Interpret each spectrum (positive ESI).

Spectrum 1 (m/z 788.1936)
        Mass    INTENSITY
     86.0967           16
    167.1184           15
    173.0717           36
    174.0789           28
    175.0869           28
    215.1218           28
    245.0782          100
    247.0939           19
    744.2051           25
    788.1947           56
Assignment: Neutral losses: CO2 to 744.2051. Low-mass fragments fit 167.1184 C9H15N2O+, 86.0967 C5H12N+. Retention time: 5.1 min.

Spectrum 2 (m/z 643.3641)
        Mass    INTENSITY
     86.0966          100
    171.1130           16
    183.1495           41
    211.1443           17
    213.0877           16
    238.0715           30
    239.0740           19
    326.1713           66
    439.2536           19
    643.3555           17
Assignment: C29H51N6O10+; most likely C29H50N6O10 as [M+H]+. No structure assigned. Retention time: 5.1 min.
Annotated peaks: 86.0966: C5H12N+ | 171.1130: C8H15N2O2+ | 183.1495: C10H19N2O+ | 211.1443: C11H19N2O2+ | 326.1713: C15H24N3O5+

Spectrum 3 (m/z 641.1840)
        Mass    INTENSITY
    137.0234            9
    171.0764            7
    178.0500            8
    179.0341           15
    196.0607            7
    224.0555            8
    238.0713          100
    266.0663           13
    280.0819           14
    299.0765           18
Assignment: Ranked ion formulas (unconfirmed): C27H33N2O16+, score 0.16. Low-mass fragments fit 171.0764 C7H11N2O3+. Retention time: 5.1 min.

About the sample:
Source: Escherichia coli
MS platform: Q Exactive
Material: culture extract
Method: chelomics
Strain: Nissle
Treatment: domoic acid
Dataset: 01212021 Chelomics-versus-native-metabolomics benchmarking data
